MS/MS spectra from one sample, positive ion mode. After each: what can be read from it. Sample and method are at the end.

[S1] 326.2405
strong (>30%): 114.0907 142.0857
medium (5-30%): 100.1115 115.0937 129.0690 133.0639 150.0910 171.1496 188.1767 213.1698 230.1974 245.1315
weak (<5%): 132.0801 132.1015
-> Small ions: 100.1115 C6H14N+. Formula candidates: C17H32N3O3+ (score 0.14, explains 78%). Eluted at 293 s.

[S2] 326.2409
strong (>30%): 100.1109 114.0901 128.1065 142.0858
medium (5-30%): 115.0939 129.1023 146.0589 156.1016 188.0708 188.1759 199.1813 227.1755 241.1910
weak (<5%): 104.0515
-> Small ions: 100.1109 C6H14N+. Formula candidates: C17H32N3O3+ (score 0.28, explains 85%). Eluted at 299 s.

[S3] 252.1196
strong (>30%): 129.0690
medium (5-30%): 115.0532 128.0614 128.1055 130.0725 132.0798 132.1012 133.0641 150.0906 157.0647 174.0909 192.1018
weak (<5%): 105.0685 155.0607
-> Tentative composition C13H18NO4+. This ion alone may not settle the call. Eluted at 250 s.
Peak assignments: 115.0532: C9H7+ | 128.1055: C7H14NO+ | 129.0690: C10H9+ | 132.0798: C9H10N+ | 132.1012: C6H14NO2+ | 133.0641: C9H9O+ | 150.0906: C9H12NO+ | 157.0647: C11H9O+ | 174.0909: C11H12NO+ | 192.1018: C11H14NO2+

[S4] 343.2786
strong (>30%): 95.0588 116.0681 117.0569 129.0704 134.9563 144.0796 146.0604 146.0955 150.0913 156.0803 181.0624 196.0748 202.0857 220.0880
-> Small ions: 116.0681 C5H10NO2+. Eluted at 263 s.

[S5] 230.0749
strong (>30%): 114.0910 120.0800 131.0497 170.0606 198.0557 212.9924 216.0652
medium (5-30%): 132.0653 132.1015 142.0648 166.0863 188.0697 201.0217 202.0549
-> Tentative composition C11H13NNaO3+. This ion alone may not settle the call. Eluted at 277 s.

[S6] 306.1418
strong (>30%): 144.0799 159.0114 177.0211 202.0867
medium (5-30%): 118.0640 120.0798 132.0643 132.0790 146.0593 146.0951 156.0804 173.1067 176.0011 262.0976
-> Tentative composition C15H20N3O4+. Eluted at 252 s.
Peak assignments: 118.0640: C8H8N+ | 120.0798: C8H10N+ | 132.0643: C5H10NO3+ | 132.0790: C9H10N+ | 144.0799: C10H10N+ | 146.0593: C9H8NO+ | 146.0951: C10H12N+ | 156.0804: C11H10N+ | 173.1067: C11H13N2+ | 202.0867: C12H12NO2+
Structure candidates for C15H19N3O4 [M+H]+, most likely first: Cn1cc(CC(N)C(=O)OCC(N)C(=O)O)c2ccccc21 0.38 | none of these 0.62

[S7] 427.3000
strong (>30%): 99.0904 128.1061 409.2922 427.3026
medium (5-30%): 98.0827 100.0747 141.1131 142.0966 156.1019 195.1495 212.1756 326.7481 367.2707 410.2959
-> [M+H]+ of C20H38N6O4; probably leupeptin, CC(=O)NC(CC(C)C)C(=O)NC(CC(C)C)C(=O)NC(C=O)CCCNC(=N)N or a near isomer. Likely class: Carboxylic acids and derivatives. Eluted at 282 s.
Peak assignments: 99.0904: C5H11N2+ | 100.0747: C5H10NO+ | 128.1061: C7H14NO+ | 141.1131: C6H13N4+ | 142.0966: C6H12N3O+ | 156.1019: C8H14NO2+ | 195.1495: C11H19N2O+ | 212.1756: C11H22N3O+ | 367.2707: C19H35N4O3+ | 409.2922: C20H37N6O3+ | 427.3026: precursor
Structure candidates for C20H38N6O4 [M+H]+, most likely first: leupeptin, CC(=O)NC(CC(C)C)C(=O)NC(CC(C)C)C(=O)NC(C=O)CCCNC(=N)N 0.23 | Acetyl-leucyl-isoleucyl-argininal, CCC(C)C(NC(=O)C(CC(C)C)NC(C)=O)C(=O)NC(C=O)CCCNC(=N)N 0.03 | none of these 0.74

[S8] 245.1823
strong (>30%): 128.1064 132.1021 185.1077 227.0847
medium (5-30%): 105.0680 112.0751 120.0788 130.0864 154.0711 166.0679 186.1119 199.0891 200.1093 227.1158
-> Unknown. Eluted at 236 s.

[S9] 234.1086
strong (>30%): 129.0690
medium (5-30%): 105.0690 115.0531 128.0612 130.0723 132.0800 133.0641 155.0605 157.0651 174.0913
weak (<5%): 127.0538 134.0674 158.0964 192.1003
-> Tentative composition C13H16NO3+. A better scan would help confirm this. Eluted at 243 s.
Peak assignments: 105.0690: C8H9+ | 115.0531: C9H7+ | 129.0690: C10H9+ | 132.0800: C9H10N+ | 133.0641: C9H9O+ | 157.0651: C11H9O+ | 174.0913: C11H12NO+

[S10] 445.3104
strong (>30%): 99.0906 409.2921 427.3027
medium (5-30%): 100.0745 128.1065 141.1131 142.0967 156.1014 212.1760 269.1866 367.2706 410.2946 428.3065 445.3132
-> Mass differences fit H2O to 427.3027, 2 H2O to 409.2921. Small ions: 99.0906 C5H11N2+. Formula candidates: C23H42N4NaO3+ (score 0.12, explains 100%). Eluted at 272 s.

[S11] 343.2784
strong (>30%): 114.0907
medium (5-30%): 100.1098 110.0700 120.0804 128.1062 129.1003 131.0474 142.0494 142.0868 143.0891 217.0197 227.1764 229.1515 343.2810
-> Small ions: 100.1098 C6H14N+. Eluted at 278 s.

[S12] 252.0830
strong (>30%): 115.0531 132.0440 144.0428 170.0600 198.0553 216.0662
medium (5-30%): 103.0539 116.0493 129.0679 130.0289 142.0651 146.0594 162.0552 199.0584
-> Formula candidates: C12H14NO5+ (score 0.76, explains 93%). Top candidate: [M+H]+ of C12H13NO5. Assuming C12H14NO5+: peaks explained: 216.0662 C12H10NO3+, 198.0553 C12H8NO2+, 170.0600 C11H8NO+, 162.0552 C9H8NO2+, 146.0594 C9H8NO+, 144.0428 C9H6NO+, 142.0651 C10H8N+, 132.0440 C8H6NO+, 129.0679 C10H9+, 116.0493 C8H6N+, 115.0531 C9H7+, 103.0539 C8H7+. Eluted at 259 s.

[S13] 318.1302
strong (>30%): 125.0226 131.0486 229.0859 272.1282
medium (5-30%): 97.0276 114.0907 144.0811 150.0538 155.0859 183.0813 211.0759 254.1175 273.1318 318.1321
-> Likely calcium adduct ion: CaC17H26OS+. Eluted at 268 s.

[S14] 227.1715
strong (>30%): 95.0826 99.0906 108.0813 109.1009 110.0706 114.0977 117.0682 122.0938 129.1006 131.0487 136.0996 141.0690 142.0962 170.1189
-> Unknown. Eluted at 303 s.

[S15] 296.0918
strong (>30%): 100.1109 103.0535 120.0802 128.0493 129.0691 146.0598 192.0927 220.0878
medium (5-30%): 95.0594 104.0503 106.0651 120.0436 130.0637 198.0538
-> Tentative composition C14H18NO4S+. This ion alone may not settle the call. Eluted at 254 s.
Peak assignments: 100.1109: C6H14N+ | 103.0535: C8H7+ | 106.0651: C7H8N+ | 120.0436: C7H6NO+ | 120.0802: C8H10N+ | 128.0493: C9H6N+ | 129.0691: C10H9+ | 130.0637: C9H8N+ | 146.0598: C9H8NO+ | 198.0538: C12H8NO2+

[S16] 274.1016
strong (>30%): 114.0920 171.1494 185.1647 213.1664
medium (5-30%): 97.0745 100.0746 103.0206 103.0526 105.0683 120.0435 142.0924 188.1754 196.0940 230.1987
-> Tentative composition C13H17NNaO4+. This ion alone may not settle the call. Much of the strong signal is not assigned to this ion. Eluted at 249 s.

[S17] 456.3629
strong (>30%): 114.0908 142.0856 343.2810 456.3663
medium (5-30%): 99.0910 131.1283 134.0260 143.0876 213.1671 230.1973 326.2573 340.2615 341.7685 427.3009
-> Small ions: 131.1283 C5H15N4+, 99.0910 C5H11N2+. Eluted at 303 s.

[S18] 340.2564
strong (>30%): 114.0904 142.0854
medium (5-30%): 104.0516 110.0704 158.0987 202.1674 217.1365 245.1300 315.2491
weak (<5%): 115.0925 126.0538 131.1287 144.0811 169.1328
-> Formula candidates: C18H34N3O3+ (score 0.20, explains 76%). Eluted at 279 s.

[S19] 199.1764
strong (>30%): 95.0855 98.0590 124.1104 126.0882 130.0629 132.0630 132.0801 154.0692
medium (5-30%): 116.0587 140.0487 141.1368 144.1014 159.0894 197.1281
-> Small ions: 141.1368 C8H17N2+. Eluted at 304 s.

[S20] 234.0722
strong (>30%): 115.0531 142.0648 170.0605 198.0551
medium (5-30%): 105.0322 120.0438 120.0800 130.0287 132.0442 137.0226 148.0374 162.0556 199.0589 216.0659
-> Likely calcium adduct ion: CaC7H15N4ONa+. Eluted at 264 s.

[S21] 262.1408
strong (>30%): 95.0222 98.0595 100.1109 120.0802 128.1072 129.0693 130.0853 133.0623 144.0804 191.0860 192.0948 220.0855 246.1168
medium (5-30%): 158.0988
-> Formula candidates: C15H20NO3+ (score 0.55, explains 71%). Assuming C15H20NO3+: assigned ions: 191.0860 C15H11+, 144.0804 C10H10N+, 133.0623 C9H9O+, 130.0853 C6H12NO2+, 129.0693 C10H9+, 128.1072 C7H14NO+, 120.0802 C8H10N+, 100.1109 C6H14N+, 98.0595 C5H8NO+. Eluted at 246 s.

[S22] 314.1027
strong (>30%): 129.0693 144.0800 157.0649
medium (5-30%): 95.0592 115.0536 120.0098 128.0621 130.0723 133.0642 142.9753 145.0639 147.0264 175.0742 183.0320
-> Tentative composition C14H20NO5S+. Eluted at 242 s.
Peak assignments: 115.0536: C9H7+ | 120.0098: C3H6NO2S+ | 129.0693: C10H9+ | 133.0642: C9H9O+ | 144.0800: C10H10N+ | 145.0639: C10H9O+ | 157.0649: C11H9O+ | 175.0742: C11H11O2+ | 183.0320: C5H11O5S+

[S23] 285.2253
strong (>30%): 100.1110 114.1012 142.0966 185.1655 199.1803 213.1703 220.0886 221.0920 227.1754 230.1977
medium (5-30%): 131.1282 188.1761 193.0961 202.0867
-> Small ions: 131.1282 C5H15N4+, 100.1110 C6H14N+. Formula candidates: C14H29N4O2+ (score 0.11, explains 75%). Eluted at 265 s.

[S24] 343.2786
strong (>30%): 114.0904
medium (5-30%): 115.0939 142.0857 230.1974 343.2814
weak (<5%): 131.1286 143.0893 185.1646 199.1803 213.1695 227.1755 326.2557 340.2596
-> Tentative composition C16H35N6O2+. A better scan would help confirm this. Eluted at 297 s.
Peak assignments: 114.0904: C6H12NO+ | 142.0857: C7H12NO2+ | 213.1695: C10H21N4O+ | 230.1974: C10H24N5O+ | 343.2814: precursor

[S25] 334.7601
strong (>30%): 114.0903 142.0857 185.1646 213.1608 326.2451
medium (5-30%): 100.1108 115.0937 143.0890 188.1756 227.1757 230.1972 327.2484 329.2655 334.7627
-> Small ions: 100.1108 C6H14N+. Eluted at 297 s.

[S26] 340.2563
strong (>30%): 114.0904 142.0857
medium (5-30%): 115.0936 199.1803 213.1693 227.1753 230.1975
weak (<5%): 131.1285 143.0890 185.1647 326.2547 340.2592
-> Formula candidates: C18H34N3O3+ (score 0.43, explains 86%). Eluted at 302 s.

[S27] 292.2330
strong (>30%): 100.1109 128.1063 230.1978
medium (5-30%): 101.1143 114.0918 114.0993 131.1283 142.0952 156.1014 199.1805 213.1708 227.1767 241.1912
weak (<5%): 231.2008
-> Small ions: 131.1283 C5H15N4+, 100.1109 C6H14N+. Formula candidates: C12H30N5O3+ (score 0.10, explains 81%). Eluted at 286 s.

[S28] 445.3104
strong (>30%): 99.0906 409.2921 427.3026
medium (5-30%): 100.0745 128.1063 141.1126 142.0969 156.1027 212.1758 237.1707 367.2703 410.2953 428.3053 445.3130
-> Tentative composition C20H41N6O5+. This ion alone may not settle the call. Eluted at 280 s.
Peak assignments: 99.0906: C5H11N2+ | 100.0745: C5H10NO+ | 128.1063: C7H14NO+ | 141.1126: C6H13N4+ | 142.0969: C6H12N3O+ | 156.1027: C8H14NO2+ | 212.1758: C11H22N3O+ | 367.2703: C19H35N4O3+ | 409.2921: C20H37N6O3+ | 427.3026: C20H39N6O4+ | 445.3130: precursor

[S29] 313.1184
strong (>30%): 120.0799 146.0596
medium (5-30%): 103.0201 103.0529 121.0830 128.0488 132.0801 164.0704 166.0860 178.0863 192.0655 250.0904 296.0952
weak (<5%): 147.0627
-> Likely formula C14H20N2O4S ([M+H]+, ion C14H21N2O4S+). Eluted at 248 s.
Peak assignments: 103.0201: C4H7OS+ | 103.0529: C8H7+ | 120.0799: C8H10N+ | 128.0488: C9H6N+ | 132.0801: C9H10N+ | 146.0596: C9H8NO+ | 164.0704: C9H10NO2+ | 166.0860: C9H12NO2+ | 178.0863: C10H12NO2+ | 250.0904: C13H16NO2S+ | 296.0952: C14H18NO4S+
Structure candidates for C14H20N2O4S [M+H]+, most likely first: CSCC(N)C(O)C(=O)NC(Cc1ccccc1)C(=O)O (in silico) 0.10 | none of these 0.90

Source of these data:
Source: Photorhabdus or Xenorhabdus
Mass spectrometer: impact
Preparation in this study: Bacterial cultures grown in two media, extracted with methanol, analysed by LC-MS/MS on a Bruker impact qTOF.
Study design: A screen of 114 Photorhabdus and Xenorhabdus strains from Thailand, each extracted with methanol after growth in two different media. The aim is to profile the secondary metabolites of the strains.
Extract: methanol
Method: Bruker impact qTOF LC-MS/MS
Material: bacterial culture extract
Data set: PhotoXeno Thai screen
